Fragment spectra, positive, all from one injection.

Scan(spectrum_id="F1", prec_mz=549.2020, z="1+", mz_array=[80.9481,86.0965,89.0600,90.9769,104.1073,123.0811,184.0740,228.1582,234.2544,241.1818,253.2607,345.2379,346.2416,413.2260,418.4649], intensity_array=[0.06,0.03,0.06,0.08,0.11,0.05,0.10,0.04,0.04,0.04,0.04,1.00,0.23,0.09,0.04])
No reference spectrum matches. Formula: undetermined. Low-mass fragments fit 123.0811 C8H11O+, 104.1073 C5H14NO+, 89.0600 C4H9O2+. tR 358 s.

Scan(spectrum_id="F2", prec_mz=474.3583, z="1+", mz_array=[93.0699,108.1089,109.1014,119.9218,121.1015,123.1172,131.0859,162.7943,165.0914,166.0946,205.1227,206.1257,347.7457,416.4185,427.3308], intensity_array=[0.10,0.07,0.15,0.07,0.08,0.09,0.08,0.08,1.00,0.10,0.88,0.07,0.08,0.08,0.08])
C29H48NO4+; most likely C29H44O4 as [M+NH4]+. No structure assigned. tR 347 s.
Candidates for C29H44O4 [M+NH4]+, with the chance of each: CC(=CCCC(C)=CCCC1(C)CCc2c(C)c(O)c(C)c(C)c2O1)CCC=C(CO)CO 0.32 | COc1cc(C)c(OC)c(CC=C(C)CC(O)C=C(C)CCC=C(C)C(O)CC=C(C)C)c1 (in silico) 0.07 | none of these 0.61
Peaks: m/z 93.0699 C7H9+ | m/z 109.1014 C8H13+ | m/z 121.1015 C9H13+ | m/z 123.1172 C9H15+ | m/z 131.0859 C10H11+ | m/z 165.0914 C10H13O2+ | m/z 205.1227 C13H17O2+

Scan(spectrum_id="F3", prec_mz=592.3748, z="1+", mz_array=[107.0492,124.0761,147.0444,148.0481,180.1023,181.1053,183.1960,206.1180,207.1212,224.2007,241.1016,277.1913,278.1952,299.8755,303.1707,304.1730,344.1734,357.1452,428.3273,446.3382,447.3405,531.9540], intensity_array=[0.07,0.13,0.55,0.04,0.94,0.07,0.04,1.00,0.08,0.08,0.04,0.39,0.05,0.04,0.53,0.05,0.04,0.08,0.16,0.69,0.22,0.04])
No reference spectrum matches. Formula: undetermined. Low-mass fragments fit 124.0761 C7H10NO+, 107.0492 C7H7O+. tR 273 s.

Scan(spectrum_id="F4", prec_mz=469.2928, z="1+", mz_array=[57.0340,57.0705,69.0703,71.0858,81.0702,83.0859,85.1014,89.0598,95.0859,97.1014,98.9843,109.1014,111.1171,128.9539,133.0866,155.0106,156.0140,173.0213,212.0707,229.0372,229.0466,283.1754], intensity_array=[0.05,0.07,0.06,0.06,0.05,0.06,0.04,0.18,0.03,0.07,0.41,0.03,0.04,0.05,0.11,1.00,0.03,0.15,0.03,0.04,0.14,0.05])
Probably LPG O-16:1, C22H45O8P, as [M+H]+. tR 362 s.
Peaks: m/z 57.0340 C3H5O+ | m/z 57.0705 C4H9+ | m/z 69.0703 C5H9+ | m/z 71.0858 C5H11+ | m/z 81.0702 C6H9+ | m/z 83.0859 C6H11+ | m/z 89.0598 C4H9O2+ | m/z 97.1014 C7H13+ | m/z 98.9843 H4O4P+ | m/z 133.0866 C6H13O3+ | m/z 155.0106 C3H8O5P+ | m/z 173.0213 C3H10O6P+

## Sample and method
Species: Homo sapiens
Instrument: Q Exactive
Study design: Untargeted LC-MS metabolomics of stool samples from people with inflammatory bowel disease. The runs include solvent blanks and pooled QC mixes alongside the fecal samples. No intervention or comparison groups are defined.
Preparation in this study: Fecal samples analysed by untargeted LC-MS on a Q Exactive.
Material: feces
Clinical group: inflammatory bowel disease
Study: IBD Stool Samples Metabolomics
MassIVE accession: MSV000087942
